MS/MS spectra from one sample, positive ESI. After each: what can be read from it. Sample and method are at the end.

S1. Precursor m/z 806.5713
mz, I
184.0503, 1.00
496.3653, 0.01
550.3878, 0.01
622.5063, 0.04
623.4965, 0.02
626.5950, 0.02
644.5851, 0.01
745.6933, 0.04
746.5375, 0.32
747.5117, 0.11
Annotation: Best ion formula, uncertain: C46H81NO8P+. It comes off at 1085 s.

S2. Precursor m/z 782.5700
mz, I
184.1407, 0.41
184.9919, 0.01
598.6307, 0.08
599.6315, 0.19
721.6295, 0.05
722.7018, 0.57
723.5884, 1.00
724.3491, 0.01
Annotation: Best ion formula, uncertain: C44H81NO8P+. Some main peaks are unassigned, so the spectrum may be mixed. It comes off at 1138 s.

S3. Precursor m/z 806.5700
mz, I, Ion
146.9825, 0.50, C2H5NaO4P+
184.0741, 0.11, 
465.2394, 0.03, 
467.2558, 0.01, 
524.3128, 0.01, 
601.5215, 0.27, C39H69O4+
623.5038, 1.00, 
747.4965, 0.56, C41H73NaO8P+ (C3H9N lost)
806.5709, 0.35, precursor
Annotation: Probably PC 36:3, C44H82NO8P, as [M+Na]+. It comes off at 1159 s.

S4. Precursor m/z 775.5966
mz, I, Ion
146.9823, 1.00, 
184.0740, 0.04, C5H15NO4P+
272.2974, 0.03, 
474.2988, 0.06, C24H45NO6P+
570.5491, 0.53, 
571.5522, 0.03, 
592.5311, 0.66, C37H70NO4+ (C5H14NO4P lost)
593.5353, 0.04, 
716.5242, 0.16, C39H75NO8P+ (C3H9N lost)
775.5977, 0.05, precursor
Annotation: Best ion formula, uncertain: C42H84N2O8P+. Likely class: Glycerophospholipids. This scan alone may not settle the call. It comes off at 1162 s.

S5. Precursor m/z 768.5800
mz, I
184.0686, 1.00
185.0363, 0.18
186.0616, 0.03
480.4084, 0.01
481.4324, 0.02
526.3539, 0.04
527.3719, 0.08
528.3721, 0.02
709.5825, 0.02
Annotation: Best ion formula, uncertain: C44H81NO7P+. What was isolated is the M+2 isotope of that ion. It comes off at 1179 s.

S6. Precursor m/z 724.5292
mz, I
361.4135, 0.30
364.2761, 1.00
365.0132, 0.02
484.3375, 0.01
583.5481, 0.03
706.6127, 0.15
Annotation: Tentatively the lipid PE 36:3 (C41H76NO8P, [M+H-H2O]+). This scan alone may not settle the call. It comes off at 1209 s.

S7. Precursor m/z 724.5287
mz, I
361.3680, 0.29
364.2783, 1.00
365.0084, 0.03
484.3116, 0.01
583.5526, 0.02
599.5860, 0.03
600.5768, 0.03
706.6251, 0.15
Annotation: Best ion formula, uncertain: C41H75NO7P+. This scan alone may not settle the call. It comes off at 1217 s.

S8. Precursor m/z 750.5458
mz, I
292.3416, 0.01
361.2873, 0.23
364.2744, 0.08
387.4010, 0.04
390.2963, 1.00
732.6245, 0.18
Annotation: Best ion formula, uncertain: C43H77NO7P+. This scan alone may not settle the call. It comes off at 1228 s.

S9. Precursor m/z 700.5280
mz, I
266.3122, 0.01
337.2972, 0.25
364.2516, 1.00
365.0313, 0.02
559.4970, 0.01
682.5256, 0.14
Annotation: The ion is C39H75NO7P+. This scan alone may not settle the call. It comes off at 1232 s.

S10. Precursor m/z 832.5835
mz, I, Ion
95.0857, 0.01, 
146.9824, 0.40, C2H5NaO4P+
203.1802, 0.01, 
341.3066, 0.07, C21H41O3+
489.2396, 0.04, 
526.3336, 0.01, 
627.5372, 0.15, C41H71O4+
649.5189, 1.00, 
773.5116, 0.16, C43H75NaO8P+ (C3H9N lost)
832.5848, 0.04, precursor
Annotation: Tentatively the lipid PC 38:4 (C46H84NO8P, [M+Na]+). It comes off at 1238 s.

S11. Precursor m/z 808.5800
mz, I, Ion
94.0138, 0.07, CH4NO4+
146.9821, 0.46, C2H5NaO4P+
151.9868, 0.07, 
332.7828, 0.08, 
603.5352, 0.21, 
625.5189, 1.00, 
648.8486, 0.06, 
657.2736, 0.07, 
749.5089, 0.51, C41H75NaO8P+ (C3H9N lost)
808.5854, 0.34, precursor
Annotation: Best ion formula, uncertain: C44H84NNaO8P+. Likely class: Glycerophospholipids. It comes off at 1252 s.

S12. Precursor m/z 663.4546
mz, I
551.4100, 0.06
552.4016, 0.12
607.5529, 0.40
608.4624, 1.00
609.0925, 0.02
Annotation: The ion is C42H64O4P+. This scan alone may not settle the call. Some main peaks are unassigned, so the spectrum may be mixed. It comes off at 1266 s.

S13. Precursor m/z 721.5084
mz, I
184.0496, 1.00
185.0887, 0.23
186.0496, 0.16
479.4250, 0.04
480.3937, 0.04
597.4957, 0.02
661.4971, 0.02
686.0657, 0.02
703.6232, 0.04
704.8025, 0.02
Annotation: Best ion formula, uncertain: C38H73O12+. This scan alone may not settle the call. Some main peaks are unassigned, so the spectrum may be mixed. It comes off at 1275 s.

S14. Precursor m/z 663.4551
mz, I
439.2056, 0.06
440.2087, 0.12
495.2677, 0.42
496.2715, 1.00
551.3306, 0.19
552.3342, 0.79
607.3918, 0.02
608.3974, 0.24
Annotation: [M+H]+ of C42H63O4P, probably Tris(2,4-di-tert-butylphenyl)phosphate, CC(C)(C)c1ccc(OP(=O)(Oc2ccc(C(C)(C)C)cc2C(C)(C)C)Oc2ccc(C(C)(C)C)cc2C(C)(C)C)c(C(C)(C)C)c1. It comes off at 1275 s.

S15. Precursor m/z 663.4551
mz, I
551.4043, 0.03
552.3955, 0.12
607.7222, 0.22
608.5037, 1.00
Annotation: The ion is C42H64O4P+. This scan alone may not settle the call. Some main peaks are unassigned, so the spectrum may be mixed. It comes off at 1275 s.

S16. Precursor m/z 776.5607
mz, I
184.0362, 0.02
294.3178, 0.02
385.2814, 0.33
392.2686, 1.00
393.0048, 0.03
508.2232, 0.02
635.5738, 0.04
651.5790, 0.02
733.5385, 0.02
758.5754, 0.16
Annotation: Best ion formula, uncertain: C45H79NO7P+. This scan alone may not settle the call. It comes off at 1297 s.

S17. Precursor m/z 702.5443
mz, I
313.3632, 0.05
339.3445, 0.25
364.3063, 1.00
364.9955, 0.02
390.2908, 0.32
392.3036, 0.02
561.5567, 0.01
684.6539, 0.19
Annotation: The ion is C39H77NO7P+. This scan alone may not settle the call. It comes off at 1305 s.

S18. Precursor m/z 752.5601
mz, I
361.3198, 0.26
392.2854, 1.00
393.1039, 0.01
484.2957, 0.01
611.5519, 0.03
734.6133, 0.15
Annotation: Best ion formula, uncertain: C43H79NO7P+. This scan alone may not settle the call. It comes off at 1309 s.

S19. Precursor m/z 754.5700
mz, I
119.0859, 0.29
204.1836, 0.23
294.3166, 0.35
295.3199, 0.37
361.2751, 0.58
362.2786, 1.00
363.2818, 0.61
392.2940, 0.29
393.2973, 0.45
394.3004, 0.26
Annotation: Low-mass fragments fit 119.0859 C9H11+. No formula scored well. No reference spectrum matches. It comes off at 1312 s.

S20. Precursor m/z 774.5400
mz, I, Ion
184.0695, 0.37, 
185.0735, 0.07, 
186.0578, 0.01, 
414.2506, 0.07, 
463.2122, 0.02, 
481.2539, 0.03, 
633.5854, 0.16, C41H77O4+ (C2HNNaO3P lost)
651.5752, 0.08, 
731.5372, 1.00, C42H77NaO6P+ (HNCO lost)
732.1706, 0.02, 
Annotation: Tentatively the lipid PE O-38:5 (C43H78NO7P, [M+Na]+). This scan alone may not settle the call. It comes off at 1314 s.

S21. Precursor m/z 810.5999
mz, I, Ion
146.9825, 1.00, C2H5NaO4P+
184.0741, 0.75, 
467.2555, 0.05, C23H41NaO6P+
605.5532, 0.45, C39H73O4+
606.5571, 0.14, 
627.5342, 0.68, 
628.5387, 0.23, 
751.5269, 0.23, C41H77NaO8P+ (C3H9N lost)
752.5323, 0.09, 
810.6025, 0.09, precursor
Annotation: The ion is C44H86NNaO8P+. This scan alone may not settle the call. It comes off at 1318 s.

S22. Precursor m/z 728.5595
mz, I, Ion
337.2781, 0.22, C24H35N+•
390.3599, 0.02, 
392.3094, 1.00, 
393.0397, 0.02, 
587.5718, 0.01, 
710.5830, 0.13, 
Annotation: Best ion formula, uncertain: C41H79NO7P+. This scan alone may not settle the call. It comes off at 1324 s.

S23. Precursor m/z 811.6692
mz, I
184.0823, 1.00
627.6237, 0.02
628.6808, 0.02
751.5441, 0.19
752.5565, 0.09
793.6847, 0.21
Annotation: Best ion formula, uncertain: C47H92N2O6P+. It comes off at 1328 s.

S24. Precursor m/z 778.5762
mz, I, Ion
359.3187, 0.02, 
387.3273, 0.30, C26H43O2+
392.3306, 1.00, 
420.3640, 0.12, C30H46N+
637.6512, 0.03, 
653.6358, 0.06, 
654.6532, 0.05, 
734.6487, 0.12, 
735.6318, 0.04, 
760.6750, 0.18, 
Annotation: Tentatively the lipid PE 40:4 (C45H82NO8P, [M+H-H2O]+). It comes off at 1346 s.

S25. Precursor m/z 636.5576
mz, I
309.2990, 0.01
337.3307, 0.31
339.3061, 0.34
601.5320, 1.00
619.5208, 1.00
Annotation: Best ion formula, uncertain: C39H74NO5+. It comes off at 1347 s.

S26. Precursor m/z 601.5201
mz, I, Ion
95.0856, 0.25, C7H11+
109.1015, 0.18, C8H13+
121.1016, 0.14, C9H13+
123.1172, 0.11, C9H15+
135.1174, 0.13, C10H15+
263.2380, 0.14, C18H31O+
265.2537, 0.08, C18H33O+
527.4845, 0.10, C36H63O2+ (C3H6O2 lost)
545.4952, 0.15, C36H65O3+ (C3H4O lost)
601.5212, 1.00, precursor
Annotation: Ion C39H69O4+, likely [M+H-H2O]+ of C39H70O5; structure open. It comes off at 1349 s.

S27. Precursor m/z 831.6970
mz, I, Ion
125.0002, 0.04, C2H6O4P+
184.0740, 1.00, C5H15NO4P+
185.0776, 0.05, 
Annotation: Ion C47H96N2O7P+, likely [M+H]+ of C47H95N2O7P; structure open. It comes off at 1350 s.

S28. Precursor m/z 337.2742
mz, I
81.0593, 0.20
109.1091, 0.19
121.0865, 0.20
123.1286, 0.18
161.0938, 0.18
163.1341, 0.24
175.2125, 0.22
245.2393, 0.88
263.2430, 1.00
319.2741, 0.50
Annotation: Best ion formula, uncertain: C21H37O3+. Some main peaks are unassigned, so the spectrum may be mixed. It comes off at 1352 s.

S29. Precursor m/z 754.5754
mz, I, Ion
294.3531, 0.01, 
363.2965, 0.26, 
364.2744, 0.04, 
392.2962, 1.00, C27H38NO+
392.9794, 0.03, 
420.3717, 0.02, 
613.5754, 0.04, 
736.6312, 0.17, 
Annotation: The ion is C43H81NO7P+. Likely class: Glycerophospholipids. This scan alone may not settle the call. It comes off at 1354 s.

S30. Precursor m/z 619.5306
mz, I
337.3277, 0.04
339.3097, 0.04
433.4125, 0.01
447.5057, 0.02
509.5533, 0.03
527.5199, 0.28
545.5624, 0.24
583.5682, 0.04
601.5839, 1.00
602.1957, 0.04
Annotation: Best ion formula, uncertain: C39H71O5+. This scan alone may not settle the call. Some main peaks are unassigned, so the spectrum may be mixed. It comes off at 1355 s.

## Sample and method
Mass spectrometer: LTQ Velos ETD
Method: LC-MS/MS lipidomics positive mode
Run type: pooled QC
Study: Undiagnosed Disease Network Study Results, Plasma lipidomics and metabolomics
